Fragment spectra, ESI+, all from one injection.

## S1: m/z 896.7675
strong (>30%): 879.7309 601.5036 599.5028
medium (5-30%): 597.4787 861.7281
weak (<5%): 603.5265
Composition C57H102NO6+; not identified further. tR 1617 s.

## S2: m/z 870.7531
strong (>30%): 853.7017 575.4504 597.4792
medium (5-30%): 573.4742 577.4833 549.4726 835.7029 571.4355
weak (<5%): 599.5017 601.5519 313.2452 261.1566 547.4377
Composition C55H100NO6+; not identified further. A better scan would help confirm this. tR 1621 s.

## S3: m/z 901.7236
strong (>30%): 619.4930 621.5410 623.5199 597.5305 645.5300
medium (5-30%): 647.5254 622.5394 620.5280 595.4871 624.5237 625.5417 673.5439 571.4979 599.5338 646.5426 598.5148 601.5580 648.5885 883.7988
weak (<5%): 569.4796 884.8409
C57H98NaO6+; most likely C57H98O6 as [M+Na]+. No structure assigned. Likely class: Glycerolipids. A better scan would help confirm this. tR 1622 s.
Assigned peaks: m/z 569.4796 C34H65O6+ | m/z 595.4871 C41H64NaO+ | m/z 621.5410 C37H74NaO5+ | m/z 623.5199 C36H72NaO6+ | m/z 625.5417 C38H73O6+ | m/z 647.5254 C40H71O6+

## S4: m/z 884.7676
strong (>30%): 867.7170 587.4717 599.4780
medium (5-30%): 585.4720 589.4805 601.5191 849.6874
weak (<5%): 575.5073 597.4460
Best ion formula, uncertain: C56H102NO6+. Much of the strong signal is not assigned to this ion. tR 1623 s.

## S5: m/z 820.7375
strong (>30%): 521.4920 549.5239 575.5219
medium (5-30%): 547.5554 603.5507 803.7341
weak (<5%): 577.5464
Best ion formula, uncertain: C51H98NO6+. tR 1626 s.
Assigned peaks: m/z 521.4920 C34H65O3+ | m/z 549.5239 C36H69O3+ | m/z 803.7341 C51H97NO5+•

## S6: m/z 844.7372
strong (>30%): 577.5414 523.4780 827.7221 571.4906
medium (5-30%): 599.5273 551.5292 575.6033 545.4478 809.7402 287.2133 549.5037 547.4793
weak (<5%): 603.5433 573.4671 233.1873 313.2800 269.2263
Best ion formula, uncertain: C53H98NO6+. A better scan would help confirm this. tR 1626 s.

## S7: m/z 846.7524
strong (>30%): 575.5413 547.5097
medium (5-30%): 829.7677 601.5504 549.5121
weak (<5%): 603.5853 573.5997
Best ion formula, uncertain: C53H100NO6+. tR 1628 s.
Assigned peaks: m/z 547.5097 C36H67O3+ | m/z 575.5413 C38H71O3+

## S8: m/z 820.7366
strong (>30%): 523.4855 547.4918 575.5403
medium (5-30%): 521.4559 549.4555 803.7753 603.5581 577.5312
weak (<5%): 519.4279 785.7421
Composition C51H98NO6+; not identified further. A better scan would help confirm this. tR 1636 s.
Assigned peaks: m/z 521.4559 C33H61O4+ | m/z 547.4918 C32H67O6+ | m/z 575.5403 C38H71O3+

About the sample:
Sample origin: Homo sapiens
Mass spectrometer: LTQ Velos ETD
Clinical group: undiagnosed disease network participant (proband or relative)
Material: blood plasma
Method: LC-MS/MS lipidomics, positive mode
Dataset: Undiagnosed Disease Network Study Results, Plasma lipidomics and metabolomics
